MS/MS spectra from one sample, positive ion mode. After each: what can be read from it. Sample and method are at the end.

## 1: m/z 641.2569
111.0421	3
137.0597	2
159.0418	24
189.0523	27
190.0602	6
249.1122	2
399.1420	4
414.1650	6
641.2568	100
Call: Formula candidates: C32H42NaO12+ 0.71. Top candidate: [M+Na]+ of C32H42O12. Under C32H42NaO12+: fragment formulas: 399.1420 C20H24NaO7+, 249.1122 C14H17O4+, 189.0523 C9H10NaO3+, 159.0418 C8H8NaO2+, 137.0597 C8H9O2+, 111.0421 C4H8NaO2+. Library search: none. CE 27.5.

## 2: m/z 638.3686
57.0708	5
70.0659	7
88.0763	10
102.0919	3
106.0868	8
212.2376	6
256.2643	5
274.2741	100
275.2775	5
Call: Formula candidates: C37H52NO8+ 0.51. Under C37H52NO8+: fragment formulas: 274.2741 C16H36NO2+, 256.2643 C16H34NO+, 212.2376 C14H30N+, 106.0868 C4H12NO2+, 88.0763 C4H10NO+, 70.0659 C4H8N+, 57.0708 C4H9+. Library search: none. CE 27.5.

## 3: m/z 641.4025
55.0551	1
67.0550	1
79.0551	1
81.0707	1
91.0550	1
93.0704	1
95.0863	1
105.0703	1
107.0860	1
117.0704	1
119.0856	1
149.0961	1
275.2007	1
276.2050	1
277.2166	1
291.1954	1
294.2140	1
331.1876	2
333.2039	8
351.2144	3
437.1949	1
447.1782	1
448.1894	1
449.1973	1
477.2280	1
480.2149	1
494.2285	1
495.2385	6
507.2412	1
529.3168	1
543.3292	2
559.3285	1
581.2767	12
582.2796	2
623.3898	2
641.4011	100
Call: Best ion formula, uncertain: C36H58NaO8+. CE 27.5.

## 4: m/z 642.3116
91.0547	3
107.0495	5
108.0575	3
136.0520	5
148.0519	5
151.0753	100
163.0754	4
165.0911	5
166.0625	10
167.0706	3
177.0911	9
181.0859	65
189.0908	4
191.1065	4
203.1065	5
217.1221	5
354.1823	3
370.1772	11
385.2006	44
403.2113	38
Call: Best ion formula, uncertain: C31H48NO13+. (p = 0.59). CE 27.5.
Peak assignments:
107.0495 = C7H7O+
151.0753 = C9H11O2+
163.0754 = C10H11O2+
165.0911 = C10H13O2+
166.0625 = C9H10O3+•
177.0911 = C11H13O2+
181.0859 = C10H13O3+
191.1065 = C12H15O2+
203.1065 = C13H15O2+
217.1221 = C14H17O2+
370.1772 = C22H26O5+•
385.2006 = C23H29O5+
403.2113 = C23H31O6+

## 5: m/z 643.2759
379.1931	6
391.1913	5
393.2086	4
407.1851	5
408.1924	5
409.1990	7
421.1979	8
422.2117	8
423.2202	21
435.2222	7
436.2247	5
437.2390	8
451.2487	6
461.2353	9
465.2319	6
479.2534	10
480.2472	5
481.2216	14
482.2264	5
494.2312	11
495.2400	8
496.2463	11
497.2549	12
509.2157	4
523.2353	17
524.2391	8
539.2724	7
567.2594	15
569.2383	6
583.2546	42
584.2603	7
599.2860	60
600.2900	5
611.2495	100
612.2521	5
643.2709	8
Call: Losses from the precursor: CH4O to 611.2495, CO2 to 599.2860, C2H4O2 to 583.2546. Formula candidates: C35H39N4O8+ 0.24. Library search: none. CE 27.5.

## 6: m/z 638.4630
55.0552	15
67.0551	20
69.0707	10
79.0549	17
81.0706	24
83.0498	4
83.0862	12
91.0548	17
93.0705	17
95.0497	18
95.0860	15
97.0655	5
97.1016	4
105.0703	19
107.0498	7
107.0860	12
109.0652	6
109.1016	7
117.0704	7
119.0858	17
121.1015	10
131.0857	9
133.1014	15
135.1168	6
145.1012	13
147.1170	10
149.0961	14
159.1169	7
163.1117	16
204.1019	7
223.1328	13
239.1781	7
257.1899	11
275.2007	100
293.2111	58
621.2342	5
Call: Ion C36H64NO8+, likely [M+NH4]+ of C36H60O8; structure open. (p = 0.76). CE 27.5.
Peak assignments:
55.0552 = C4H7+
67.0551 = C5H7+
69.0707 = C5H9+
79.0549 = C6H7+
81.0706 = C6H9+
83.0498 = C5H7O+
83.0862 = C6H11+
91.0548 = C7H7+
93.0705 = C7H9+
95.0497 = C6H7O+
95.0860 = C7H11+
97.0655 = C6H9O+
97.1016 = C7H13+
105.0703 = C8H9+
107.0498 = C7H7O+
107.0860 = C8H11+
109.0652 = C7H9O+
109.1016 = C8H13+
117.0704 = C9H9+
119.0858 = C9H11+
121.1015 = C9H13+
131.0857 = C10H11+
133.1014 = C10H13+
135.1168 = C10H15+
145.1012 = C11H13+
147.1170 = C11H15+
149.0961 = C10H13O+
159.1169 = C12H15+
163.1117 = C11H15O+
204.1019 = C12H14NO2+
223.1328 = C13H19O3+
257.1899 = C18H25O+
275.2007 = C18H27O2+
293.2111 = C18H29O3+

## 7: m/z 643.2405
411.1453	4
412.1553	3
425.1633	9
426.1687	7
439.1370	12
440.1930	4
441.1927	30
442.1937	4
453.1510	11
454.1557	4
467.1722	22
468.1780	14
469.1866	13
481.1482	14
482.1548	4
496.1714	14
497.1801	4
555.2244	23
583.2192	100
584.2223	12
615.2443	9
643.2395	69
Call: Ion C34H35N4O9+, likely [M+H]+ of C34H34N4O9; structure open. (p = 0.80). CE 27.5.
Peak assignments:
439.1370 = C22H21N3O7+•
467.1722 = C27H23N4O4+
468.1780 = C24H26N3O7+
481.1482 = C24H23N3O8+•
496.1714 = C25H26N3O8+
555.2244 = C31H31N4O6+ (C3H4O3 lost)
583.2192 = C32H31N4O7+ (C2H4O2 lost)
615.2443 = C33H35N4O8+ (CO lost)
643.2395 = precursor

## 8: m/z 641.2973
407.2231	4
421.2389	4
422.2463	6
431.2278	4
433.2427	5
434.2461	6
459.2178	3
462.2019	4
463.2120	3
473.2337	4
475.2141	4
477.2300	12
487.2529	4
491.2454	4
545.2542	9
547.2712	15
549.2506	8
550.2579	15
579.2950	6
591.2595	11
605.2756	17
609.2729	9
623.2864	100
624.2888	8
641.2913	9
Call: Ion C36H41N4O7+, likely [M+H]+ of C36H40N4O7; structure open. (p = 0.87). CE 27.5.
Peak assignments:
462.2019 = C26H28N3O5+
475.2141 = C30H27N4O2+
477.2300 = C30H29N4O2+
491.2454 = C31H31N4O2+
549.2506 = C33H33N4O4+ (C3H8O3 lost)
591.2595 = C35H35N4O5+ (CH6O2 lost)
605.2756 = C36H37N4O5+ (2 H2O lost)
609.2729 = C35H37N4O6+ (CH4O lost)
623.2864 = C36H39N4O6+ (H2O lost)
641.2913 = precursor

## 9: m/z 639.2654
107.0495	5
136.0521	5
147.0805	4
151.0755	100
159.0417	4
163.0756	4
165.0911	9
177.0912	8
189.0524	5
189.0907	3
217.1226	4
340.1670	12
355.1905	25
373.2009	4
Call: By mass alone: 165.0911 C10H13O2+, 151.0755 C9H11O2+, 107.0495 C7H7O+. Formula: undetermined. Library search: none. CE 27.5.

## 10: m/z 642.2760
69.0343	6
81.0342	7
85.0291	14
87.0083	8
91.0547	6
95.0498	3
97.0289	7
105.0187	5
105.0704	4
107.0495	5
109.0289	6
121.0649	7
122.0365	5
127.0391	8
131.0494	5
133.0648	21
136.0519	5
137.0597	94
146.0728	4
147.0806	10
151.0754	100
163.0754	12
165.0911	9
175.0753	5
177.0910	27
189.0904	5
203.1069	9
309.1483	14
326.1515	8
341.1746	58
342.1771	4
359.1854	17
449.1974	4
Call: Ion C30H44NO14+, likely [M+NH4]+ of C30H40O14; structure open. (p = 0.81). CE 27.5.
Peak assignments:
69.0343 = C4H5O+
81.0342 = C5H5O+
85.0291 = C4H5O2+
87.0083 = C3H3O3+
91.0547 = C7H7+
97.0289 = C5H5O2+
105.0187 = C3H5O4+
105.0704 = C8H9+
107.0495 = C7H7O+
109.0289 = C6H5O2+
121.0649 = C8H9O+
127.0391 = C6H7O3+
131.0494 = C9H7O+
133.0648 = C9H9O+
137.0597 = C8H9O2+
147.0806 = C10H11O+
151.0754 = C9H11O2+
163.0754 = C10H11O2+
165.0911 = C10H13O2+
175.0753 = C11H11O2+
177.0910 = C11H13O2+
189.0904 = C12H13O2+
203.1069 = C13H15O2+
309.1483 = C20H21O3+
341.1746 = C21H25O4+
359.1854 = C21H27O5+

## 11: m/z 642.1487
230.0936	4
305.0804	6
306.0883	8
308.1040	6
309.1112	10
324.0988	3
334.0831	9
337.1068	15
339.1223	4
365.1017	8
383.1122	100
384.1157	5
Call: Best ion formula, uncertain: C27H32NO15S+. (p = 0.57). CE 27.5.
Peak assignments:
305.0804 = C19H13O4+
337.1068 = C20H17O5+
339.1223 = C20H19O5+
365.1017 = C21H17O6+
383.1122 = C21H19O7+

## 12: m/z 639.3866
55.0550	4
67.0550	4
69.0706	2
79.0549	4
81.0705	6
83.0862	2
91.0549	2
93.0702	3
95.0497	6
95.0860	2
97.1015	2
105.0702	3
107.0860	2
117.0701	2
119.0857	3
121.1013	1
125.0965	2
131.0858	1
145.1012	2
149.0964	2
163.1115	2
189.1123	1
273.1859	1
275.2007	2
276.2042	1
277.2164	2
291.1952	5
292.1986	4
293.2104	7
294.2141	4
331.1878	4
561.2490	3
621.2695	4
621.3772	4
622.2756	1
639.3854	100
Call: Losses from the precursor: H2O to 621.3772. By mass alone: 163.1115 C11H15O+, 149.0964 C10H13O+, 145.1012 C11H13+, 131.0858 C10H11+, 125.0965 C8H13O+, 121.1013 C9H13+, 119.0857 C9H11+, 117.0701 C9H9+, 107.0860 C8H11+, 105.0702 C8H9+, 97.1015 C7H13+, 95.0860 C7H11+, 95.0497 C6H7O+, 93.0702 C7H9+, 81.0705 C6H9+. Formula: undetermined. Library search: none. CE 27.5.

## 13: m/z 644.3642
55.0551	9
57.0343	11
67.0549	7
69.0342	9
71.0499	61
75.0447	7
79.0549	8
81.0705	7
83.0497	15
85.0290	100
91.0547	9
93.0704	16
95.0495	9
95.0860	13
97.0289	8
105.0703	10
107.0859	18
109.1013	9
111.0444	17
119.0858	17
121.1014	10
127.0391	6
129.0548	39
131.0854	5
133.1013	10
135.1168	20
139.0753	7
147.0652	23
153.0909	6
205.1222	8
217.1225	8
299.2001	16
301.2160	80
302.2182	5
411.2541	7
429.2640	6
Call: Ion C32H54NO12+, likely [M+NH4]+ of C32H50O12; structure open. (p = 0.83). CE 27.5.
Possible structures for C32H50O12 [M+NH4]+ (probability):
C=C1C2CCC3C4(C)CCCC(C)(C(=O)OC5OC(CO)C(O)C(O)C5O)C4CCC3(C2)C1OC1OC(C)C(O)C(O)C1O (0.14)
CC1OC(OCC2OC(OCC3(O)CC45CCC6C(C)(C)C(=O)C=CC6(C)C4CCC3C5)C(O)C(O)C2O)C(O)C(O)C1O (0.05)
none of these (0.81)
Peak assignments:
55.0551 = C4H7+
57.0343 = C3H5O+
67.0549 = C5H7+
69.0342 = C4H5O+
71.0499 = C4H7O+
75.0447 = C3H7O2+
79.0549 = C6H7+
81.0705 = C6H9+
83.0497 = C5H7O+
85.0290 = C4H5O2+
91.0547 = C7H7+
93.0704 = C7H9+
95.0495 = C6H7O+
95.0860 = C7H11+
97.0289 = C5H5O2+
105.0703 = C8H9+
107.0859 = C8H11+
109.1013 = C8H13+
111.0444 = C6H7O2+
119.0858 = C9H11+
121.1014 = C9H13+
127.0391 = C6H7O3+
129.0548 = C6H9O3+
131.0854 = C10H11+
133.1013 = C10H13+
135.1168 = C10H15+
139.0753 = C8H11O2+
147.0652 = C6H11O4+
153.0909 = C9H13O2+
205.1222 = C13H17O2+
217.1225 = C14H17O2+
299.2001 = C20H27O2+
301.2160 = C20H29O2+

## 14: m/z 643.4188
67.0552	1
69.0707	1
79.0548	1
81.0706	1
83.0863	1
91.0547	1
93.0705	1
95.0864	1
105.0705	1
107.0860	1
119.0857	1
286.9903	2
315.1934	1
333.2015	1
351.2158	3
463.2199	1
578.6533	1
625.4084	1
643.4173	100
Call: Best ion formula, uncertain: C36H60NaO8+. (p = 0.63). CE 27.5.
Peak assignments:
67.0552 = C5H7+
69.0707 = C5H9+
79.0548 = C6H7+
81.0706 = C6H9+
83.0863 = C6H11+
91.0547 = C7H7+
93.0705 = C7H9+
95.0864 = C7H11+
105.0705 = C8H9+
107.0860 = C8H11+
119.0857 = C9H11+
315.1934 = C18H28NaO3+
625.4084 = C36H58NaO7+ (H2O lost)
643.4173 = precursor

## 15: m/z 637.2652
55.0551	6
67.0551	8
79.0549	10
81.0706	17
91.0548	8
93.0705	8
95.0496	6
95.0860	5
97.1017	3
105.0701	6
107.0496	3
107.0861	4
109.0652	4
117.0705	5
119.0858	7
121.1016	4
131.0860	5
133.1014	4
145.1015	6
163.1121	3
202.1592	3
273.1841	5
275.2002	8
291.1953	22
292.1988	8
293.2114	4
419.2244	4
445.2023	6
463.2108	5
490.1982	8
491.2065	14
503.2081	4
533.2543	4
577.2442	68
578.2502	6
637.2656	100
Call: Losses from the precursor: C2H4O2 to 577.2442, C6H10O4 to 491.2065. By mass alone: 145.1015 C11H13+, 133.1014 C10H13+, 131.0860 C10H11+, 121.1016 C9H13+, 119.0858 C9H11+, 109.0652 C7H9O+, 107.0861 C8H11+, 107.0496 C7H7O+, 105.0701 C8H9+, 95.0860 C7H11+, 95.0496 C6H7O+, 91.0548 C7H7+. Formula: undetermined. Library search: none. CE 27.5.

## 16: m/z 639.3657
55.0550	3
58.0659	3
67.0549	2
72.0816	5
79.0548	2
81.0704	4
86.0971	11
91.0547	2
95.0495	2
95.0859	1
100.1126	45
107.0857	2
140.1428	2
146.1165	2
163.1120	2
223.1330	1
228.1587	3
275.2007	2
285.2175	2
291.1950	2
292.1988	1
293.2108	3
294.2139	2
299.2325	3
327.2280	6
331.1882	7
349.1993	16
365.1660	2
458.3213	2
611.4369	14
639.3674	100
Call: By mass alone: 100.1126 C6H14N+, 81.0704 C6H9+. Formula: undetermined. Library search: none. CE 27.5.

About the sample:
Study organism: Rostellularia procumbens
Acquired on: Q Exactive
Project: Reference metabolome of Rostellularia procumbens, several tissues, redundant spectra removed
